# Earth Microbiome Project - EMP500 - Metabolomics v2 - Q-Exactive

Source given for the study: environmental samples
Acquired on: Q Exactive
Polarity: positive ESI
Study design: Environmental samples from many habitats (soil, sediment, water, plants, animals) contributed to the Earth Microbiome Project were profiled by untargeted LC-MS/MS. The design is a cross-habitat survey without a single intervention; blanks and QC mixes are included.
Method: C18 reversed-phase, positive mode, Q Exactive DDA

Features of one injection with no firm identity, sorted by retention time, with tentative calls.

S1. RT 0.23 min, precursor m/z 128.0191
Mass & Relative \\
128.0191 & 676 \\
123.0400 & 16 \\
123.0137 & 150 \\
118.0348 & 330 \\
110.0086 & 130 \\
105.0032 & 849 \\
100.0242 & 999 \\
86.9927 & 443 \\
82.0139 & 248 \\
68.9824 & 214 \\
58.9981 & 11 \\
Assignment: Likely magnesium adduct ion: MgC3H6NO3+.

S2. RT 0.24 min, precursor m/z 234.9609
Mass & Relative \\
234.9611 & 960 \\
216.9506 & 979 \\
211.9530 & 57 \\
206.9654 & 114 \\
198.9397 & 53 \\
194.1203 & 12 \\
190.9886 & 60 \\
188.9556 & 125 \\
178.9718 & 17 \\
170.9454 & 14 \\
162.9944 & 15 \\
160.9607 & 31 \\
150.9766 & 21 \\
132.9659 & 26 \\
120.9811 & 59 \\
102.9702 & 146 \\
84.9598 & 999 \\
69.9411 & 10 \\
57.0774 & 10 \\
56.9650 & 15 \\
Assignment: Reads as inorganic or metal-containing ion.

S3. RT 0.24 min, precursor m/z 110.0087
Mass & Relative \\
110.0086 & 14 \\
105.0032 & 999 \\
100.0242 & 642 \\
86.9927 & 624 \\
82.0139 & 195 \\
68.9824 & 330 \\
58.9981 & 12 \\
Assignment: Likely magnesium adduct ion: MgC3H4NO2+.

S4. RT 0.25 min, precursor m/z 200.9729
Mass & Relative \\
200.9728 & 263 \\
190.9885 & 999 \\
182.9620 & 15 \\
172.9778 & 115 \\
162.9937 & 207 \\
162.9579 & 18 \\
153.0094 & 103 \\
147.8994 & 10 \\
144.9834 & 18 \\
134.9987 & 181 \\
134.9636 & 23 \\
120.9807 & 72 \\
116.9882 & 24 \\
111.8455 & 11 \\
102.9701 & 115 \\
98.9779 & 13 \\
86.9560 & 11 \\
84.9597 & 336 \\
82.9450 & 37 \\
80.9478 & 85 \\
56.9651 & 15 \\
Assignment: Likely calcium adduct ion: CaC8H3NO3+.

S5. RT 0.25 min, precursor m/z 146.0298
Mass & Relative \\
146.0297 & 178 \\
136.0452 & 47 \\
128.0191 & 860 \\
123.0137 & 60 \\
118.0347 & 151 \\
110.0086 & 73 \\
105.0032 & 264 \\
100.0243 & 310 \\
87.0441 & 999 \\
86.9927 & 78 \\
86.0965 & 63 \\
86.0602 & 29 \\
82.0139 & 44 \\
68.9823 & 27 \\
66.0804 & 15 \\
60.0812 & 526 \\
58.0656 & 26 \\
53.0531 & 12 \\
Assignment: Likely magnesium adduct ion: MgC3H8NO4+.

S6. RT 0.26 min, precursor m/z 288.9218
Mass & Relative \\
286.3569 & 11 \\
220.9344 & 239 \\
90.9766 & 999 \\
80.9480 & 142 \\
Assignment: Reads as inorganic or metal-containing ion.

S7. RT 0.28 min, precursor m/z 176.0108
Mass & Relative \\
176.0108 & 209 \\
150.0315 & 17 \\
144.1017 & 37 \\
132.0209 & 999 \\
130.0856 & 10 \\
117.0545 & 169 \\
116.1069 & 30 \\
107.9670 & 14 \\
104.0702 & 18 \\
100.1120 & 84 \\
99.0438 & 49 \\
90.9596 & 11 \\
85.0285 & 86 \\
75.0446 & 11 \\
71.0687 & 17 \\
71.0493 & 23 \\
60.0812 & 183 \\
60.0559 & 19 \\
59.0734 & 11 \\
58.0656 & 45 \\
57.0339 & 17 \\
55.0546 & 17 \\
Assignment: Tentatively Homarine, C[n+]1ccccc1C(=O)[O-] (C7H7NO2, [M+K]+). Another ion of the same compound would help confirm this.
Peak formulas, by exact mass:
  85.0285 = C4H5O2+ (C3H2KN lost)
  132.0209 = C6H7KN+ (CO2 lost)
  176.0108 = precursor

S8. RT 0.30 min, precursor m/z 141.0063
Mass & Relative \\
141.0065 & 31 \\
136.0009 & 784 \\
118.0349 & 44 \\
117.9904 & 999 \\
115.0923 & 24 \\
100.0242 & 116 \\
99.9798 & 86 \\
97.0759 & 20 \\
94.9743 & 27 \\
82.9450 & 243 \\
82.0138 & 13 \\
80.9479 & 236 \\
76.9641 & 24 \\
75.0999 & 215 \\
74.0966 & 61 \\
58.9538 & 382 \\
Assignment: Likely magnesium adduct ion: MgC4H6N2Cl+.

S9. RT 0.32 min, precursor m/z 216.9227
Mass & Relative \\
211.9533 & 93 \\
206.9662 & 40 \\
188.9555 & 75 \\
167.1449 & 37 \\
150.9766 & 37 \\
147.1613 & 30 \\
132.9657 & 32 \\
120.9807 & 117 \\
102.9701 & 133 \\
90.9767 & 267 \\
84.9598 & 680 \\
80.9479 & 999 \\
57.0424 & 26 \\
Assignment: Reads as inorganic or metal-containing ion.

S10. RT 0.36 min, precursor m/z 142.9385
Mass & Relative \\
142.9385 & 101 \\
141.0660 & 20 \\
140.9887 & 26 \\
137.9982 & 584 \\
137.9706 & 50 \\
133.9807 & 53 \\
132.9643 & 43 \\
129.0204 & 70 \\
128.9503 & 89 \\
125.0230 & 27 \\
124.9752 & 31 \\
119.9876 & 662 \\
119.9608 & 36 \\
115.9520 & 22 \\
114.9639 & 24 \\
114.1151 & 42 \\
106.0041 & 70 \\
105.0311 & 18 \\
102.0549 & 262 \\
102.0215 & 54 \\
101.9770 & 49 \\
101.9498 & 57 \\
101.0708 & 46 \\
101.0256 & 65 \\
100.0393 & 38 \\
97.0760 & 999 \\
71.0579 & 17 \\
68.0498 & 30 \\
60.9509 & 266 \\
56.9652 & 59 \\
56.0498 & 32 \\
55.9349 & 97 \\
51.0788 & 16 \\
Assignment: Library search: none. Formula: undetermined.

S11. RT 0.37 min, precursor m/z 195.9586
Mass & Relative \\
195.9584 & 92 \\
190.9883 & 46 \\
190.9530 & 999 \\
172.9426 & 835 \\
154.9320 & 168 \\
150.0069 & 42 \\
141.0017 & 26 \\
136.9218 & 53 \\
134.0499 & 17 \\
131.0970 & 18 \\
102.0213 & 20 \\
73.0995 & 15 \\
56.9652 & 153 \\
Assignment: Reads as inorganic or metal-containing ion.

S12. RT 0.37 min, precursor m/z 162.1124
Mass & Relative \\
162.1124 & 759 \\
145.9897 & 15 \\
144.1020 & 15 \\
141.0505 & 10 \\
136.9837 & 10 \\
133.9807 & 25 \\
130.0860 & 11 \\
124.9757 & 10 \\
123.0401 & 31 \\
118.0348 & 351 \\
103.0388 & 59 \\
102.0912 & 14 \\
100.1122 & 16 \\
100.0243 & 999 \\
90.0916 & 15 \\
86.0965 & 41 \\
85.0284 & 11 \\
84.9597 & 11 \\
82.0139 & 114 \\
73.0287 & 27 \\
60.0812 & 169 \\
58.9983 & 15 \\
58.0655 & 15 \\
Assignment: Tentative composition C7H16NO3+. Some main peaks are unassigned, so the spectrum may be mixed.

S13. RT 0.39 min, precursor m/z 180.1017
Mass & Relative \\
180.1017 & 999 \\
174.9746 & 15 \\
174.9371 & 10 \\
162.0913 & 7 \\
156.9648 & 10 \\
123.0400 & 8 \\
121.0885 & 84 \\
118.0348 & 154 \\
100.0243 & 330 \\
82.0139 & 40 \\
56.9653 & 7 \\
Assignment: The ion is C10H14NO2+. This scan alone may not settle the call.

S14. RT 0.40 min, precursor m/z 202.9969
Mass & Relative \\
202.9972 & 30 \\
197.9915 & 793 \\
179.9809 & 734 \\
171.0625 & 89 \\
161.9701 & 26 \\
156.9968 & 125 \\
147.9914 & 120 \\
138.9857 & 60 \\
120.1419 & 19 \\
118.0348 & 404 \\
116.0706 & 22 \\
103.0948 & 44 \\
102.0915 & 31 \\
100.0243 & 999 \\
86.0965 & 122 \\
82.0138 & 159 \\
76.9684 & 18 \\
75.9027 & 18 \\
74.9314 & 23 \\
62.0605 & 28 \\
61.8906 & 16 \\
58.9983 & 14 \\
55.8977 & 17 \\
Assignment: Likely magnesium adduct ion: MgC4H7N2O4S+.

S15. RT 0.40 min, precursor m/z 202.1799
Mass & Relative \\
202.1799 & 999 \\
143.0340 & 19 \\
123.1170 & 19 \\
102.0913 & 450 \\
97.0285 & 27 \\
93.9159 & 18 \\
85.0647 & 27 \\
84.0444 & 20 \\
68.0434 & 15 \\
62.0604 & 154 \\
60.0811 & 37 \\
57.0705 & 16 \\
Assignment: [M+H]+ of C11H23NO2, probably 4-Hydroxy-1-(2-hydroxyethyl)-2,2,6,6-tetramethylpiperidine, CC1(C)CC(O)CC(C)(C)N1CCO.
Peak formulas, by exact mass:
  60.0811 = C3H10N+
  62.0604 = C2H8NO+
  84.0444 = C4H6NO+
  85.0647 = C5H9O+
  102.0913 = C5H12NO+
  123.1170 = C9H15+ (C2H9NO2 lost)
  202.1799 = precursor
Candidates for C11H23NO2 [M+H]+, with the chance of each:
  0.77 4-Hydroxy-1-(2-hydroxyethyl)-2,2,6,6-tetramethylpiperidine, CC1(C)CC(O)CC(C)(C)N1CCO
  0.04 1-(2-hydroxyethyl)-2,2,5,6-tetramethylpiperidin-4-ol, CC1C(O)CC(C)(C)N(CCO)C1C
  0.04 1-(2-hydroxyethyl)-2,2,5,5-tetramethylpiperidin-4-ol, CC1(C)CN(CCO)C(C)(C)CC1O
  0.15 none of these

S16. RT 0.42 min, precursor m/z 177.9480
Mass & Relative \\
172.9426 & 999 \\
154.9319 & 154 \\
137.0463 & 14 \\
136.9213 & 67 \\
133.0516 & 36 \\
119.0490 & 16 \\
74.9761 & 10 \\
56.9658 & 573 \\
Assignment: Reads as inorganic or metal-containing ion.
